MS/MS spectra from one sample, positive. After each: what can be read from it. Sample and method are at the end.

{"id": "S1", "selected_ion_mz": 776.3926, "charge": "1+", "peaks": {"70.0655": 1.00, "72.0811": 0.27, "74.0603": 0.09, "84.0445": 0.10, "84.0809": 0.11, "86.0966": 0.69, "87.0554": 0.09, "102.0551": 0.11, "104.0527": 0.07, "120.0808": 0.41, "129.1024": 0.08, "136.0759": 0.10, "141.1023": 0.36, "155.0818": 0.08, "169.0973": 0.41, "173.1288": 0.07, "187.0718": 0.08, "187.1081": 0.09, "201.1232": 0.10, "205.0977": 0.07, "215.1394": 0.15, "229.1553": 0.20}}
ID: By mass alone: 155.0818 C7H11N2O2+, 136.0759 C8H10NO+, 102.0551 C4H8NO2+, 87.0554 C3H7N2O+, 86.0966 C5H12N+, 84.0809 C5H10N+, 84.0445 C4H6NO+, 74.0603 C3H8NO+, 72.0811 C4H10N+, 70.0655 C4H8N+. Often a marker: 86.0966 (leucine or isoleucine immonium), 70.0655 (proline immonium); isomers are possible. No confident formula. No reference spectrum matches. Observed at 144 s.

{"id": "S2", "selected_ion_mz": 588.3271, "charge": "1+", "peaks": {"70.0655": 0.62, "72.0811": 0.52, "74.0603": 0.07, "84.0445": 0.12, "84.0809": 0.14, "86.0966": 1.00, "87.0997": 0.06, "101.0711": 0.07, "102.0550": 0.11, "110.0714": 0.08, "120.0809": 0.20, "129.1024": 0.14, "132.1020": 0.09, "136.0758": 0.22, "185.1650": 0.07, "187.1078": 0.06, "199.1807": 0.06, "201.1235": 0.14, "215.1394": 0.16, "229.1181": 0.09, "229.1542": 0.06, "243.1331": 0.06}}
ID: Best ion formula, uncertain: C26H46N5O10+. A better scan would help confirm this. Confidence 0.89. Observed at 145 s.
Peak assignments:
  70.0655 C4H8N+
  72.0811 C4H10N+
  74.0603 C3H8NO+
  84.0445 C4H6NO+
  84.0809 C5H10N+
  86.0966 C5H12N+
  101.0711 C4H9N2O+
  102.0550 C4H8NO2+
  110.0714 C5H8N3+
  132.1020 C6H14NO2+
  136.0758 C8H10NO+
  185.1650 C10H21N2O+
  187.1078 C8H15N2O3+
  199.1807 C11H23N2O+
  201.1235 C9H17N2O3+
  215.1394 C10H19N2O3+
  229.1181 C10H17N2O4+
  229.1542 C11H21N2O3+

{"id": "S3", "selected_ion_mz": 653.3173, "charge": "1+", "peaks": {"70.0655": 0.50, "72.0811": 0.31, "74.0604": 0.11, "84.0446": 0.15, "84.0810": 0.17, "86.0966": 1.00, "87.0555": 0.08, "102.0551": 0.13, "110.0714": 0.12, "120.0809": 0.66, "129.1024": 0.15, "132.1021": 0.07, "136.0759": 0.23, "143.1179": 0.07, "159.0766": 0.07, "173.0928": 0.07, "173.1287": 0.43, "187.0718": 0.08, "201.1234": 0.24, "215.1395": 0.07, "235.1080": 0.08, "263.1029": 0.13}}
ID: By mass alone: 159.0766 C6H11N2O3+, 136.0759 C8H10NO+, 102.0551 C4H8NO2+, 87.0555 C3H7N2O+, 86.0966 C5H12N+, 84.0810 C5H10N+, 84.0446 C4H6NO+, 74.0604 C3H8NO+, 72.0811 C4H10N+, 70.0655 C4H8N+. Often a marker: 136.0759 (tyrosine immonium), 86.0966 (leucine or isoleucine immonium), 84.0810 (lysine or pipecolate immonium); isomers are possible. No confident formula. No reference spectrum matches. Observed at 145 s.

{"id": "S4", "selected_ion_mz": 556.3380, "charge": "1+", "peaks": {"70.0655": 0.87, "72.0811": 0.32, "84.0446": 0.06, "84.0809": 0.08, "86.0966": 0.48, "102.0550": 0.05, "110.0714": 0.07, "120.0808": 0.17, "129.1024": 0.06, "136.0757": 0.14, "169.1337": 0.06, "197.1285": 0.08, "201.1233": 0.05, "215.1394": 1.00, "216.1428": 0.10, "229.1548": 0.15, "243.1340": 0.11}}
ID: Best ion formula, uncertain: C26H46N5O8+. Confidence 0.74. Observed at 146 s.
Peak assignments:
  70.0655 C4H8N+
  72.0811 C4H10N+
  84.0446 C4H6NO+
  84.0809 C5H10N+
  86.0966 C5H12N+
  102.0550 C4H8NO2+
  110.0714 C5H8N3+
  136.0757 C8H10NO+
  169.1337 C9H17N2O+
  197.1285 C10H17N2O2+
  201.1233 C9H17N2O3+
  215.1394 C10H19N2O3+
  229.1548 C11H21N2O3+
  243.1340 C11H19N2O4+

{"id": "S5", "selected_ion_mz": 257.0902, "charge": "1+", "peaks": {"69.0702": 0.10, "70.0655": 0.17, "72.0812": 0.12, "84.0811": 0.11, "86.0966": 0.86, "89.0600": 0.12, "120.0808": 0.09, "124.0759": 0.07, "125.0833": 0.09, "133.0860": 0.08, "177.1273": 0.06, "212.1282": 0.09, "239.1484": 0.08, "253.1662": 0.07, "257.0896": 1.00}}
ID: By mass alone: 124.0759 C7H10NO+, 89.0600 C4H9O2+, 86.0966 C5H12N+, 84.0811 C5H10N+, 72.0812 C4H10N+, 70.0655 C4H8N+, 69.0702 C5H9+. Often a marker: 86.0966 (leucine or isoleucine immonium), 70.0655 (proline immonium); isomers are possible. Tentative formulas, best first: C7H18N2O6P+ (73% of fragment height). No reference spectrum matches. Observed at 146 s.

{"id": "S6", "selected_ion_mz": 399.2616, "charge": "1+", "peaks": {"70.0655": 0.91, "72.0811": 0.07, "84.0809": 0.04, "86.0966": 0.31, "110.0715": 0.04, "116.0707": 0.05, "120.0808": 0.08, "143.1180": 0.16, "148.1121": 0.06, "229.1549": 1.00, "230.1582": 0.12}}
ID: Tentatively CCC(C)C(NC(=O)C1CCCN1C(=O)C(NC(=O)C(C)N)C(C)C)C(=O)O or a related isomer (C19H34N4O5, [M+H]+). Confidence 0.52. Observed at 147 s.
Peak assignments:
  70.0655 C4H8N+
  72.0811 C4H10N+
  84.0809 C5H10N+
  86.0966 C5H12N+
  110.0715 C5H8N3+
  116.0707 C5H10NO2+
  143.1180 C7H15N2O+
  148.1121 C10H14N+
  229.1549 C11H21N2O3+
Chance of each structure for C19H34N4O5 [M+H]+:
  CCC(C)C(NC(=O)C1CCCN1C(=O)C(NC(=O)C(C)N)C(C)C)C(=O)O, p=36%
  CC(C)CC(NC(=O)C1CCCN1C(=O)C(NC(=O)C(C)N)C(C)C)C(=O)O (in silico), p=3%
  something else, p=61%

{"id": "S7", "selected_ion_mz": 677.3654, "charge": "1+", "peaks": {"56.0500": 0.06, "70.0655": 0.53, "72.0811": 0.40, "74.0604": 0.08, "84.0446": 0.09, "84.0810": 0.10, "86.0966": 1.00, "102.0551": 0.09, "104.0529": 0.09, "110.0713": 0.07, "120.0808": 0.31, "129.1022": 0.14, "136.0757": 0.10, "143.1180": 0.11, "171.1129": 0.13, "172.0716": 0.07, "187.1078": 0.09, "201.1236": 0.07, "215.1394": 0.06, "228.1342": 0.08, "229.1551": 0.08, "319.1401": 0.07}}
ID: By mass alone: 172.0716 C6H10N3O3+, 102.0551 C4H8NO2+, 86.0966 C5H12N+, 84.0810 C5H10N+, 84.0446 C4H6NO+, 74.0604 C3H8NO+, 72.0811 C4H10N+, 70.0655 C4H8N+, 56.0500 C3H6N+. Often a marker: 86.0966 (leucine or isoleucine immonium), 70.0655 (proline immonium); isomers are possible. No confident formula. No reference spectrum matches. Observed at 147 s.

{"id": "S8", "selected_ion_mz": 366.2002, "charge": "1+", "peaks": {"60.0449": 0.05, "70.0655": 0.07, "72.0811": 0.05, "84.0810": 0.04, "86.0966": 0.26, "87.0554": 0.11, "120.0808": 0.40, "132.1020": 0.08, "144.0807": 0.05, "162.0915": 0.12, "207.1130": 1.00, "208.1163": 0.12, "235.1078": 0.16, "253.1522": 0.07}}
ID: C18H28N3O5+; most likely C18H27N3O5 as [M+H]+. No structure assigned. Confidence 1.00. Observed at 147 s.
Peak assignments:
  60.0449 C2H6NO+
  70.0655 C4H8N+
  72.0811 C4H10N+
  84.0810 C5H10N+
  86.0966 C5H12N+
  87.0554 C3H7N2O+
  132.1020 C6H14NO2+
  144.0807 C10H10N+
  162.0915 C10H12NO+
  207.1130 C11H15N2O2+
  235.1078 C12H15N2O3+
Chance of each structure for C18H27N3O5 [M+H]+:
  Ser-Phe-Ile, CCC(C)C(NC(=O)C(Cc1ccccc1)NC(=O)C(N)CO)C(=O)O, p=17%
  something else, p=83%

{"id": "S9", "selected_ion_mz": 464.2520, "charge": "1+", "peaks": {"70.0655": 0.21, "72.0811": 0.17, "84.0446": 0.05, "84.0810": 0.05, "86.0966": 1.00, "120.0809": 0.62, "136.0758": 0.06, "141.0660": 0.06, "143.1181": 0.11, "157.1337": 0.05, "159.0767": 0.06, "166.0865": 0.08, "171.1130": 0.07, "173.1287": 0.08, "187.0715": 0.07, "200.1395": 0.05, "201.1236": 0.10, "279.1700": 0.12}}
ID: Best ion formula, uncertain: C25H35N3NaO4+. Another ion of the same compound would help confirm this. Confidence 0.88. Observed at 148 s.
Peak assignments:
  70.0655 C4H8N+
  72.0811 C4H10N+
  84.0446 C4H6NO+
  84.0810 C5H10N+
  86.0966 C5H12N+
  136.0758 C8H10NO+
  141.0660 C6H9N2O2+
  143.1181 C7H15N2O+
  157.1337 C8H17N2O+
  159.0767 C6H11N2O3+
  166.0865 C9H12NO2+
  171.1130 C8H15N2O2+
  173.1287 C8H17N2O2+
  187.0715 C7H11N2O4+
  200.1395 C9H18N3O2+
  201.1236 C9H17N2O3+
  279.1700 C15H23N2O3+

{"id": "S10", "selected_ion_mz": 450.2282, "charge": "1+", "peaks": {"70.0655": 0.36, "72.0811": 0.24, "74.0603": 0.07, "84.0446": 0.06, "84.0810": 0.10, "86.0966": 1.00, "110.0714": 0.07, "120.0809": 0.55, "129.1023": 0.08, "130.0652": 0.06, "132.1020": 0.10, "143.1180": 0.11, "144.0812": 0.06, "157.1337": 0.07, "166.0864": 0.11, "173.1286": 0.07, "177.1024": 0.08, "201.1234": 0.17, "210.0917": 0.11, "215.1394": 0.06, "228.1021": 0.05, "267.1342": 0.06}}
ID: By mass alone: 144.0812 C10H10N+, 130.0652 C9H8N+, 86.0966 C5H12N+, 84.0810 C5H10N+, 84.0446 C4H6NO+, 74.0603 C3H8NO+, 72.0811 C4H10N+, 70.0655 C4H8N+. Often a marker: 86.0966 (leucine or isoleucine immonium), 70.0655 (proline immonium); isomers are possible. No confident formula. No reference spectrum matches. Observed at 148 s.

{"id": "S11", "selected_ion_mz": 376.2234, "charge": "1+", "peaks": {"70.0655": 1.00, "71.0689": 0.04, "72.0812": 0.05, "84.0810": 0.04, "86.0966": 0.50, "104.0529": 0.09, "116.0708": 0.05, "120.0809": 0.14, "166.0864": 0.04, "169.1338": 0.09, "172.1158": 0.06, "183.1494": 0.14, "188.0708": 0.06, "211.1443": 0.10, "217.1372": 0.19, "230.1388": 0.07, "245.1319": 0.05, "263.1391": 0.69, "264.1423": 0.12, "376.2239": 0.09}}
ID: C20H30N3O4+; most likely C20H29N3O4 as [M+H]+. No structure assigned. Confidence 0.76. Observed at 148 s.
Peak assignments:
  70.0655 C4H8N+
  72.0812 C4H10N+
  84.0810 C5H10N+
  86.0966 C5H12N+
  116.0708 C5H10NO2+
  166.0864 C9H12NO2+
  169.1338 C9H17N2O+
  183.1494 C10H19N2O+
  188.0708 C11H10NO2+
  211.1443 C11H19N2O2+
  230.1388 C11H20NO4+
  245.1319 C19H17+
  263.1391 C14H19N2O3+
  376.2239 precursor

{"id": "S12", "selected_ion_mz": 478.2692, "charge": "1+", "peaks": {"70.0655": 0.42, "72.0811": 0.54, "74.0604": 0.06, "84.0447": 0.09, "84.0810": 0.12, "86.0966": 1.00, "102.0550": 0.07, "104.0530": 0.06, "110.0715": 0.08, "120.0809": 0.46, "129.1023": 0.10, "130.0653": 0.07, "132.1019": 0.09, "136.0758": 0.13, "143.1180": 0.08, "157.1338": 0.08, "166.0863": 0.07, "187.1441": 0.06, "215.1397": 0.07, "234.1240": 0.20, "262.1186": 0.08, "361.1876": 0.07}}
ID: C23H36N5O6+; most likely C23H35N5O6 as [M+H]+. No structure assigned. Class: Polypeptides. A better scan would help confirm this. Confidence 0.85. Observed at 149 s.
Peak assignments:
  70.0655 C4H8N+
  72.0811 C4H10N+
  74.0604 C3H8NO+
  84.0447 C4H6NO+
  84.0810 C5H10N+
  86.0966 C5H12N+
  102.0550 C4H8NO2+
  110.0715 C5H8N3+
  130.0653 C9H8N+
  132.1019 C6H14NO2+
  136.0758 C8H10NO+
  143.1180 C7H15N2O+
  157.1338 C8H17N2O+
  166.0863 C9H12NO2+
  187.1441 C9H19N2O2+
  215.1397 C10H19N2O3+
  234.1240 C12H16N3O2+
  262.1186 C13H16N3O3+
  361.1876 C18H25N4O4+
Chance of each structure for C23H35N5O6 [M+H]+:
  CC(C)C(NC(=O)C(NC(=O)C(Cc1ccccc1)NC(=O)C(N)CC(N)=O)C(C)C)C(=O)O (in silico), p=17%
  something else, p=83%

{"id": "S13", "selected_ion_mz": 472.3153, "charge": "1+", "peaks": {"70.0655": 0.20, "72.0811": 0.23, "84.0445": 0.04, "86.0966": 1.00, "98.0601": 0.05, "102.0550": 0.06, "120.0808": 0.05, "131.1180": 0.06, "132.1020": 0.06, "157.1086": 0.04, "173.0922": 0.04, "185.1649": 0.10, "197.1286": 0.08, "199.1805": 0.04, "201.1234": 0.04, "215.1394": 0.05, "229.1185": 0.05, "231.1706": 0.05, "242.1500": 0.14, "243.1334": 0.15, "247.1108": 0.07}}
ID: Best ion formula, uncertain: C22H42N5O6+. Confidence 0.85. Observed at 149 s.
Peak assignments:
  70.0655 C4H8N+
  72.0811 C4H10N+
  84.0445 C4H6NO+
  86.0966 C5H12N+
  98.0601 C5H8NO+
  102.0550 C4H8NO2+
  131.1180 C6H15N2O+
  132.1020 C6H14NO2+
  157.1086 C6H13N4O+
  173.0922 C7H13N2O3+
  185.1649 C10H21N2O+
  197.1286 C10H17N2O2+
  199.1805 C11H23N2O+
  201.1234 C9H17N2O3+
  215.1394 C10H19N2O3+
  229.1185 C10H17N2O4+
  231.1706 C11H23N2O3+
  242.1500 C11H20N3O3+
  243.1334 C11H19N2O4+

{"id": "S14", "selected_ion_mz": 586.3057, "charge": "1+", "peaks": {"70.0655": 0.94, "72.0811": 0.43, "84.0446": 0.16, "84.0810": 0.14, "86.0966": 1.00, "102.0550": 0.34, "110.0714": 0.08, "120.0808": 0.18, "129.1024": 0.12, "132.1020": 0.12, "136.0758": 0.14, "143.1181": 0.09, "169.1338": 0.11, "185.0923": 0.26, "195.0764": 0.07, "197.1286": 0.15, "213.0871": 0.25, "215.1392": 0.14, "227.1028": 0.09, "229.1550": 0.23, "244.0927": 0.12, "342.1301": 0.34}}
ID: Tentatively CCC(C)C(NC(=O)C(CC(=O)O)NC(=O)C(NC(=O)C1CCCN1C(=O)C(N)CCC(=O)O)C(C)CC)C(=O)O or a related isomer (C26H43N5O10, [M+H]+). Confidence 0.52. Observed at 149 s.
Peak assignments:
  70.0655 C4H8N+
  72.0811 C4H10N+
  84.0446 C4H6NO+
  84.0810 C5H10N+
  86.0966 C5H12N+
  102.0550 C4H8NO2+
  110.0714 C5H8N3+
  132.1020 C6H14NO2+
  136.0758 C8H10NO+
  143.1181 C7H15N2O+
  169.1338 C9H17N2O+
  185.0923 C8H13N2O3+
  195.0764 C9H11N2O3+
  197.1286 C10H17N2O2+
  213.0871 C9H13N2O4+
  215.1392 C10H19N2O3+
  227.1028 C10H15N2O4+
  229.1550 C11H21N2O3+
  244.0927 C9H14N3O5+
  342.1301 C14H20N3O7+

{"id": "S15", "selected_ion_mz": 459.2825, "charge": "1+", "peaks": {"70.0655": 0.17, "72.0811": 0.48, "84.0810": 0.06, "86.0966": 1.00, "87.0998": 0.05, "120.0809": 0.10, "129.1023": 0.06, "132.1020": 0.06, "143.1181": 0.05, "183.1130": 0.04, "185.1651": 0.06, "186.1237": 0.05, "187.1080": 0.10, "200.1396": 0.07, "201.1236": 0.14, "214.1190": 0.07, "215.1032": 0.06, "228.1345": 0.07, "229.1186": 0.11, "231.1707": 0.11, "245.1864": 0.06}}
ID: Best ion formula, uncertain: C21H39N4O7+. Confidence 0.70. Observed at 150 s.
Peak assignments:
  70.0655 C4H8N+
  72.0811 C4H10N+
  84.0810 C5H10N+
  86.0966 C5H12N+
  132.1020 C6H14NO2+
  143.1181 C7H15N2O+
  183.1130 C9H15N2O2+
  185.1651 C10H21N2O+
  186.1237 C8H16N3O2+
  187.1080 C8H15N2O3+
  200.1396 C9H18N3O2+
  201.1236 C9H17N2O3+
  214.1190 C9H16N3O3+
  215.1032 C9H15N2O4+
  228.1345 C10H18N3O3+
  229.1186 C10H17N2O4+
  231.1707 C11H23N2O3+
  245.1864 C12H25N2O3+

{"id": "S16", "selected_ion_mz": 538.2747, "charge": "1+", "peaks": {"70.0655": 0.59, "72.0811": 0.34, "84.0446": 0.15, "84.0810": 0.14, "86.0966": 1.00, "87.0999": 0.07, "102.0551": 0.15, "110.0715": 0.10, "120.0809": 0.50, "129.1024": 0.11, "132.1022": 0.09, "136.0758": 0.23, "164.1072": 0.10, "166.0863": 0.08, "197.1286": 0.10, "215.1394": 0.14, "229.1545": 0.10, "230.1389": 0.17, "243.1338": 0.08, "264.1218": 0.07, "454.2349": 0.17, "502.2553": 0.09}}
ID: By mass alone: 132.1022 C6H14NO2+, 102.0551 C4H8NO2+, 86.0966 C5H12N+, 84.0810 C5H10N+, 84.0446 C4H6NO+, 72.0811 C4H10N+, 70.0655 C4H8N+. Often a marker: 86.0966 (leucine or isoleucine immonium), 84.0446 (glutamate or glutamine fragment), 70.0655 (proline immonium); isomers are possible. No confident formula. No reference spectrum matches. Observed at 151 s.

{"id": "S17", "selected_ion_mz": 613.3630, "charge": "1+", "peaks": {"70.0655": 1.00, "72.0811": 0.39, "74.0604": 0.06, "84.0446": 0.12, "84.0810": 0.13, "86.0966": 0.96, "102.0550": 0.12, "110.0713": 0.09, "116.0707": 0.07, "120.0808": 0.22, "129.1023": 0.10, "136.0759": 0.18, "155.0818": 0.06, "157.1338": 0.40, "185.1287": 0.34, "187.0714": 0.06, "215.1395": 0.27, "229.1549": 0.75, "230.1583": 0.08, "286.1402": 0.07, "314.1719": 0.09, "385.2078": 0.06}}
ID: By mass alone: 157.1338 C8H17N2O+, 155.0818 C7H11N2O2+, 136.0759 C8H10NO+, 116.0707 C5H10NO2+, 102.0550 C4H8NO2+, 86.0966 C5H12N+, 84.0810 C5H10N+, 84.0446 C4H6NO+, 74.0604 C3H8NO+, 72.0811 C4H10N+, 70.0655 C4H8N+. Often a marker: 136.0759 (tyrosine immonium), 86.0966 (leucine or isoleucine immonium), 70.0655 (proline immonium); isomers are possible. No confident formula. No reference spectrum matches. Observed at 151 s.

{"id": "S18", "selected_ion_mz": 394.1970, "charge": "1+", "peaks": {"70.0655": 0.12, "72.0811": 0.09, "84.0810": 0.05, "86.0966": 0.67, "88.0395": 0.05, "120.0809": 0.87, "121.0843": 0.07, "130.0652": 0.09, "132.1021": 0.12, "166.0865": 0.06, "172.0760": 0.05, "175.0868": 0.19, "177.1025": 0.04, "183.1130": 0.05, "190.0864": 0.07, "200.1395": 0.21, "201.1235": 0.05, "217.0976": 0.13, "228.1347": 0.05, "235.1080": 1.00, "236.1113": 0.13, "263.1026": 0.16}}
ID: C19H28N3O6+; most likely C19H27N3O6 as [M+H]+. No structure assigned. Confidence 0.96. Observed at 152 s.
Peak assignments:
  70.0655 C4H8N+
  72.0811 C4H10N+
  84.0810 C5H10N+
  86.0966 C5H12N+
  88.0395 C3H6NO2+
  130.0652 C9H8N+
  132.1021 C6H14NO2+
  166.0865 C9H12NO2+
  172.0760 C11H10NO+
  175.0868 C10H11N2O+
  177.1025 C10H13N2O+
  183.1130 C9H15N2O2+
  190.0864 C11H12NO2+
  200.1395 C9H18N3O2+
  201.1235 C9H17N2O3+
  217.0976 C12H13N2O2+
  228.1347 C10H18N3O3+
  235.1080 C12H15N2O3+
  263.1026 C13H15N2O4+
Chance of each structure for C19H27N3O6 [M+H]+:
  Asp-Phe-Leu, CC(C)CC(NC(=O)C(Cc1ccccc1)NC(=O)C(N)CC(=O)O)C(=O)O, p=30%
  Asp-Phe-Ile, CCC(C)C(NC(=O)C(Cc1ccccc1)NC(=O)C(N)CC(=O)O)C(=O)O, p=18%
  something else, p=52%

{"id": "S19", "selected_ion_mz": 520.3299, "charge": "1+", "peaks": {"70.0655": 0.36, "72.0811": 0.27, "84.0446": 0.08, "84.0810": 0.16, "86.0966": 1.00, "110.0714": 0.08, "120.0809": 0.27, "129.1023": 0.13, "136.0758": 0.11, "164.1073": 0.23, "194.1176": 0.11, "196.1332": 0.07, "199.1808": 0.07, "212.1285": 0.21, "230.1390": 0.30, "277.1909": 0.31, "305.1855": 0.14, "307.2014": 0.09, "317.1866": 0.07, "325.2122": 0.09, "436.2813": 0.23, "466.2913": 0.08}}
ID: By mass alone: 164.1073 C10H14NO+, 86.0966 C5H12N+, 84.0810 C5H10N+, 84.0446 C4H6NO+, 72.0811 C4H10N+, 70.0655 C4H8N+. Often a marker: 86.0966 (leucine or isoleucine immonium), 84.0810 (lysine or pipecolate immonium), 70.0655 (proline immonium); isomers are possible. No confident formula. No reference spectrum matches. Observed at 152 s.

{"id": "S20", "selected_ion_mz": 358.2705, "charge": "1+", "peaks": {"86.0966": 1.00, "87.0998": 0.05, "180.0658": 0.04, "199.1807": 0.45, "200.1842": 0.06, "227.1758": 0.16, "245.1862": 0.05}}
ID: C18H36N3O4+; most likely C18H35N3O4 as [M+H]+. No structure assigned. Confidence 0.99. Observed at 153 s.
Peak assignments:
  86.0966 C5H12N+
  180.0658 C9H10NO3+
  199.1807 C11H23N2O+
  227.1758 C12H23N2O2+
  245.1862 C12H25N2O3+
Chance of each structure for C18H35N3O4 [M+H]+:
  Leu-leu-leu, CC(C)CC(N)C(=O)NC(CC(C)C)C(=O)NC(CC(C)C)C(=O)O, p=15%
  Ile-Ile-Ile, CCC(C)C(N)C(=O)NC(C(=O)NC(C(=O)O)C(C)CC)C(C)CC, p=4%
  something else, p=81%

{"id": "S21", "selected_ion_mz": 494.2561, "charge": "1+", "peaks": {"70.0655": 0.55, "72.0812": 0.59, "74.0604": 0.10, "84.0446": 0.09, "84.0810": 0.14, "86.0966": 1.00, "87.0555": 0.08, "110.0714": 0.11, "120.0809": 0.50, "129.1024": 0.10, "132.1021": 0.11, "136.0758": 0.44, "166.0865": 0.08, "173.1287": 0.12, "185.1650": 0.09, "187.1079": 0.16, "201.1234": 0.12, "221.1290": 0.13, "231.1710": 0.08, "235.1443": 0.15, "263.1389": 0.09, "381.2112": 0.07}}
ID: By mass alone: 87.0555 C3H7N2O+, 86.0966 C5H12N+, 84.0810 C5H10N+, 84.0446 C4H6NO+, 74.0604 C3H8NO+, 72.0812 C4H10N+, 70.0655 C4H8N+. Often a marker: 86.0966 (leucine or isoleucine immonium), 70.0655 (proline immonium); isomers are possible. No confident formula. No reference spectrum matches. Observed at 154 s.

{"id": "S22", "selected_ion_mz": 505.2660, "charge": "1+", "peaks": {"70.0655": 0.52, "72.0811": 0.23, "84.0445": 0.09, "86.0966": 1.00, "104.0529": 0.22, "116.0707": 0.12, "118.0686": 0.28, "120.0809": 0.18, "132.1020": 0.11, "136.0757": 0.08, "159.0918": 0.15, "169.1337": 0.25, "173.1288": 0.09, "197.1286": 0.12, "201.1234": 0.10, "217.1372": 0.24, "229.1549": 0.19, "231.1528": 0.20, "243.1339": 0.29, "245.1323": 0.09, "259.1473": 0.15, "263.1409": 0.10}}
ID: Best ion formula, uncertain: C22H41N4O7S+. Confidence 0.59. Observed at 154 s.
Peak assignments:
  70.0655 C4H8N+
  72.0811 C4H10N+
  84.0445 C4H6NO+
  86.0966 C5H12N+
  104.0529 C4H10NS+
  116.0707 C5H10NO2+
  118.0686 C5H12NS+
  132.1020 C6H14NO2+
  136.0757 C8H10NO+
  159.0918 C10H11N2+
  169.1337 C9H17N2O+
  173.1288 C8H17N2O2+
  197.1286 C10H17N2O2+
  201.1234 C9H17N2O3+
  217.1372 C10H21N2OS+
  229.1549 C11H21N2O3+
  231.1528 C11H23N2OS+
  243.1339 C11H19N2O4+

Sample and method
Source: Mus musculus
MS platform: Q Exactive
Sample: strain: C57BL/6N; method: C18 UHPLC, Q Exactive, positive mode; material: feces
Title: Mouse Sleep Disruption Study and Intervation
